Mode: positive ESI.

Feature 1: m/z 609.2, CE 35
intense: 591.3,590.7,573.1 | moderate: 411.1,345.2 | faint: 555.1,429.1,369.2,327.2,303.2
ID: Tentative composition C28H33O15+. This spectrum alone may not be enough to confirm it. RT = 2483 s

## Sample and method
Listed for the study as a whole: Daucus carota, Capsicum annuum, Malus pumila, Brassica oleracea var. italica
MS platform: LTQ-FT (Thermo Fisher Scientific)
Run details: isolate: KDRI2022_SE62_KP011; organism: Citrus sinensis; tissue: peeled fruit
Dataset: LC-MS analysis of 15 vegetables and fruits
